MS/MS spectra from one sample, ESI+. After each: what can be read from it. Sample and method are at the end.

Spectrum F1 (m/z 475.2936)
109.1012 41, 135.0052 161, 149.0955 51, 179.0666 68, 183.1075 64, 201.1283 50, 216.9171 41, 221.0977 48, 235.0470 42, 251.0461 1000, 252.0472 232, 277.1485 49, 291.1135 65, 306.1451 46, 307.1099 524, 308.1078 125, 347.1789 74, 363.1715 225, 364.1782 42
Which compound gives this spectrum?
[M+H]+ of C28H43O4P; best candidate, uncertain: bis(2,4-ditert-butylphenyl) hydrogen phosphate, CC(C)(C)c1ccc(OP(=O)(O)Oc2ccc(C(C)(C)C)cc2C(C)(C)C)c(C(C)(C)C)c1. Class: Organic phosphoric acids and derivatives. Confidence 0.66. Retention 617 s.
Annotated peaks: 109.1012 = C8H13+; 149.0955 = C10H13O+; 201.1283 = C14H17O+; 251.0461 = C12H12O4P+; 291.1135 = C16H20O3P+; 307.1099 = C16H20O4P+; 347.1789 = C20H28O3P+; 363.1715 = C20H28O4P+
Ranked candidates for C28H43O4P [M+H]+: bis(2,4-ditert-butylphenyl) hydrogen phosphate, CC(C)(C)c1ccc(OP(=O)(O)Oc2ccc(C(C)(C)C)cc2C(C)(C)C)c(C(C)(C)C)c1, p=0.66; none of these, p=0.34

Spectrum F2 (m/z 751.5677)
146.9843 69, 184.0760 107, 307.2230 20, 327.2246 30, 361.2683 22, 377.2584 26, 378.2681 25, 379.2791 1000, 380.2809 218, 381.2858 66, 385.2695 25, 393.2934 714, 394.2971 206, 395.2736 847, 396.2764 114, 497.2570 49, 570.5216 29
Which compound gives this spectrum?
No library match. Candidate ion formulas, none certain: C41H81N2NaO6P+ 0.14. Retention 529 s.

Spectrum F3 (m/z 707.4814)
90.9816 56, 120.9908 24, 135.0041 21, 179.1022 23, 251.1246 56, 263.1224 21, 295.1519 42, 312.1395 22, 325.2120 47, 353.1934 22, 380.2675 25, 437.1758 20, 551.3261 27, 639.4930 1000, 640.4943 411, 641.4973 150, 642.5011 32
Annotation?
Best ion formula, uncertain: C42H68NaO7+. This ion alone may not settle the call. Retention 702 s.

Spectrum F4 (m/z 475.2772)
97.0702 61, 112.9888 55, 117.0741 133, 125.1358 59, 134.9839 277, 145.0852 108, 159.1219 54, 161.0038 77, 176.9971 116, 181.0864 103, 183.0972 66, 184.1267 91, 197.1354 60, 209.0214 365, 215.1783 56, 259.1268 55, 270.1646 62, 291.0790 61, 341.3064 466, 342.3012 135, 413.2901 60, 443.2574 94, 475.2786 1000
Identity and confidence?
C22H45NaO7P+; most likely C22H45O7P as [M+Na]+. No structure assigned. Class: Glycerophospholipids. Confidence 0.88. Retention 527 s.
Annotated peaks: 134.9839 = C3H4O4P+; 145.0852 = C7H13O3+; 181.0864 = C10H13O3+; 341.3064 = C21H41O3+; 475.2786 = precursor
Ranked candidates for C22H45O7P [M+Na]+: CCCCCCCCCCCCCCCCCC(=O)OCC(O)COP(=O)(O)OC, p=0.48; (2-methoxy-3-phosphonooxypropyl) octadecanoate, CCCCCCCCCCCCCCCCCC(=O)OCC(COP(=O)(O)O)OC, p=0.05; none of these, p=0.47

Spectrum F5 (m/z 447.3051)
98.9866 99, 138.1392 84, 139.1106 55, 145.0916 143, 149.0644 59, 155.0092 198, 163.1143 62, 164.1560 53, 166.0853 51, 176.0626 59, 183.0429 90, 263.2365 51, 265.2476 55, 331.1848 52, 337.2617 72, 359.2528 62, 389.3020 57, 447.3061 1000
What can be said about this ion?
Best ion formula, uncertain: C25H44NaO5+. This ion alone may not settle the call. Retention 541 s.

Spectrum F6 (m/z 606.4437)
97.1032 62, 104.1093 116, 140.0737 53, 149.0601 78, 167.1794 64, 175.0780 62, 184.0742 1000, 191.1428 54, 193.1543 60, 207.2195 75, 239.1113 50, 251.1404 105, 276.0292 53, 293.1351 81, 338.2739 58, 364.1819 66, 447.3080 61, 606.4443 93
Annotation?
C32H65NO7P+; most likely C32H64NO7P as [M+H]+. No structure assigned. Class: Glycerophospholipids. Confidence 0.74. Retention 543 s.
Annotated peaks: 149.0601 = C9H9O2+; 167.1794 = C12H23+; 184.0742 = C5H15NO4P+; 191.1428 = C13H19O+; 251.1404 = C11H24O4P+; 606.4443 = precursor

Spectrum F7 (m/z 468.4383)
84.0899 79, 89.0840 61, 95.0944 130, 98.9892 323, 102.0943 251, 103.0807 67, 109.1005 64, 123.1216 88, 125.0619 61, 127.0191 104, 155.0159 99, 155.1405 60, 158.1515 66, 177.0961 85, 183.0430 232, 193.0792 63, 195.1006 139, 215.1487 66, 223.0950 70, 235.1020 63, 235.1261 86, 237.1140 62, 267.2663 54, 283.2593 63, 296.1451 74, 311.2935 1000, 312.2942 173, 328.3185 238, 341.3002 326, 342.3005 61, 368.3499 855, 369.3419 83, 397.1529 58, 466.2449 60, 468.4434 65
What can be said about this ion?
Ion formula C29H58NO3+; adduct and structure open. Retention 544 s.

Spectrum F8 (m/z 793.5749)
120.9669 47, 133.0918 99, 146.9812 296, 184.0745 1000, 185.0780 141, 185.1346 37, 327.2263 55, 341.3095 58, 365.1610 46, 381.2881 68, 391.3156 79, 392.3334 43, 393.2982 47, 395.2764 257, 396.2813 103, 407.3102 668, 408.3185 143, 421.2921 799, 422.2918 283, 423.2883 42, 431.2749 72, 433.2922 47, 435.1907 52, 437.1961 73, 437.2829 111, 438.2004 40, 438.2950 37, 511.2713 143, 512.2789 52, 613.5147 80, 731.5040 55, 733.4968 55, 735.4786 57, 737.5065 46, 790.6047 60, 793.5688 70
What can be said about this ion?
Best ion formula, uncertain: C42H83NO10P+. What was isolated is the M+1 isotope of that ion. Retention 536 s.

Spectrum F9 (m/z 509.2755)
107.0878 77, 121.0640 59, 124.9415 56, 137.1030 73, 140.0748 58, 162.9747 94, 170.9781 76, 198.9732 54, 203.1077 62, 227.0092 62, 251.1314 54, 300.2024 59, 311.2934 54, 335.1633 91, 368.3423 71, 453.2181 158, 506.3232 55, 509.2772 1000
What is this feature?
Best ion formula, uncertain: C31H38N2NaO3+. This ion alone may not settle the call. Retention 540 s.

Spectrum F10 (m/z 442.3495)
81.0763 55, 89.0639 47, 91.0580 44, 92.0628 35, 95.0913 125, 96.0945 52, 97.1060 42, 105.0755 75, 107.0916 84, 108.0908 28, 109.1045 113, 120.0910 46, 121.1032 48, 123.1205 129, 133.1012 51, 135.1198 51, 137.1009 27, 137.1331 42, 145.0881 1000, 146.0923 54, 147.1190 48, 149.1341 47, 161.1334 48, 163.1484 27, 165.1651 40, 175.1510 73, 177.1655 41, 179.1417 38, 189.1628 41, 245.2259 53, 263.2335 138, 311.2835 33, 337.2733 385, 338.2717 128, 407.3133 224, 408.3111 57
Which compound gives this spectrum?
Best ion formula, uncertain: C25H48NO5+. A better scan would help confirm this. Confidence 0.86. Retention 542 s.
Annotated peaks: 133.1012 = C10H13+; 137.1331 = C10H17+; 161.1334 = C12H17+; 337.2733 = C21H37O3+; 408.3111 = C24H42NO4+

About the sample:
Source: Mus musculus
Instrument: maXis 4G
Study design: Mice were gavaged with vehicle or bile acids (glycocholic, taurocholic, a mix of novel phenylalanocholic, leucocholic and tyrosocholic acids, and PLT). Feces, blood and gut and liver tissues were sampled to follow bile acid metabolism and distribution.
Run details: extract: methanol-water (7:3); material: ileum; treatment: taurocholic acid gavage
Title: Bile acids gavage experiment
Keywords: bile acids, mice
